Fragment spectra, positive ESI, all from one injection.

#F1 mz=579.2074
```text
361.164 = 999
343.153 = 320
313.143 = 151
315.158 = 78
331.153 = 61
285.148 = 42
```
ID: Ion C28H35O13+, likely [M+H]+ of C28H34O13; structure open. Elutes at 5.1 min.

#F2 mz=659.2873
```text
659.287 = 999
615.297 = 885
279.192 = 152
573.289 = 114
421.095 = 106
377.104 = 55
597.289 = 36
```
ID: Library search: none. Formula: undetermined. Neutral losses: CO2 to 615.297, C3H2O3 to 573.289. Elutes at 5.1 min.

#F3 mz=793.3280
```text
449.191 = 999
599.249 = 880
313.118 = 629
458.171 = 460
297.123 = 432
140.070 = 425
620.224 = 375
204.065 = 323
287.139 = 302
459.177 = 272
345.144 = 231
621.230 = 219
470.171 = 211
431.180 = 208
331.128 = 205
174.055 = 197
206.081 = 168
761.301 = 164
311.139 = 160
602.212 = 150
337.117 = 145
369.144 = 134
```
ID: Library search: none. Formula: undetermined. Fragments with one fitting formula: 140.070 C7H10NO2+. Elutes at 5.2 min.

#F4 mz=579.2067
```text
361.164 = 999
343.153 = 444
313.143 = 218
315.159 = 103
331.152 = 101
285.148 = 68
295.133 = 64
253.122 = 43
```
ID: Ion C28H35O13+, likely [M+H]+ of C28H34O13; structure open. Elutes at 5.2 min.
Peaks:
  361.164: C20H25O6+
  343.153: C20H23O5+
  315.159: C19H23O4+
  313.143: C19H21O4+
  295.133: C19H19O3+
  285.148: C18H21O3+
  253.122: C17H17O2+

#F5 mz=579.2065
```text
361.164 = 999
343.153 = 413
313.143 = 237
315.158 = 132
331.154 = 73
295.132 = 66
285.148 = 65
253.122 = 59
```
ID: Ion C28H35O13+, likely [M+H]+ of C28H34O13; structure open. Elutes at 5.2 min.
Peaks:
  361.164: C20H25O6+
  343.153: C20H23O5+
  331.154: C19H23O5+
  313.143: C19H21O4+
  295.132: C19H19O3+
  285.148: C18H21O3+
  253.122: C17H17O2+

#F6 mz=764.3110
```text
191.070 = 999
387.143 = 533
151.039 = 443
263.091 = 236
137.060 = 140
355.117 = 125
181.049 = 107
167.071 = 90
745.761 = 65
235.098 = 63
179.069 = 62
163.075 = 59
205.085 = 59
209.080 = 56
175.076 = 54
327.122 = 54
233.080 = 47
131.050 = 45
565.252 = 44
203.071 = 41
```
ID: [M+NH4]+ of C37H46O16; a weak lead is COc1cc(C2OC(c3cc(OC)c(OC(CO)C(O)c4ccc(OC5OC(CO)C(O)C(O)C5O)c(OC)c4)c(OC)c3)C3COCC23)ccc1O or something close to it. Likely class: Lignan glycosides. Elutes at 5.1 min.
Peaks:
  387.143: C21H23O7+
  355.117: C20H19O6+
  263.091: C14H15O5+
  203.071: C12H11O3+
  191.070: C11H11O3+
  181.049: C9H9O4+
  175.076: C11H11O2+
  167.071: C9H11O3+
  163.075: C10H11O2+
  151.039: C8H7O3+
  137.060: C8H9O2+
  131.050: C9H7O+

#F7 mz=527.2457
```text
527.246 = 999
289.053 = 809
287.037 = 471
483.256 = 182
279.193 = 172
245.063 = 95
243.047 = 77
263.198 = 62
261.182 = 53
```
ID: Ion C24H40NaO11+, likely [M+Na]+ of C24H40O11; structure open. Elutes at 5.1 min.
Peaks:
  527.246: C24H40NaO11+ precursor
  483.256: C23H40NaO9+
  289.053: C9H14NaO9+
  287.037: C9H12NaO9+
  279.193: C15H28NaO3+
  263.198: C15H28NaO2+
  261.182: C15H26NaO2+
  245.063: C8H14NaO7+
  243.047: C8H12NaO7+

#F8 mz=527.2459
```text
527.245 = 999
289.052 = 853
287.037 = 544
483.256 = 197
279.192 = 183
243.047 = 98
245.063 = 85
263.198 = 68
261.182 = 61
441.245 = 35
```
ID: Ion C24H40NaO11+, likely [M+Na]+ of C24H40O11; structure open. Elutes at 5.1 min.
Peaks:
  527.245: C24H40NaO11+ precursor
  483.256: C23H40NaO9+
  441.245: C21H38NaO8+
  289.052: C9H14NaO9+
  287.037: C9H12NaO9+
  279.192: C15H28NaO3+
  263.198: C15H28NaO2+
  261.182: C15H26NaO2+
  245.063: C8H14NaO7+
  243.047: C8H12NaO7+

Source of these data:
Organism: Thunbergia battiscombei
Instrument: Orbitrap Fusion
Study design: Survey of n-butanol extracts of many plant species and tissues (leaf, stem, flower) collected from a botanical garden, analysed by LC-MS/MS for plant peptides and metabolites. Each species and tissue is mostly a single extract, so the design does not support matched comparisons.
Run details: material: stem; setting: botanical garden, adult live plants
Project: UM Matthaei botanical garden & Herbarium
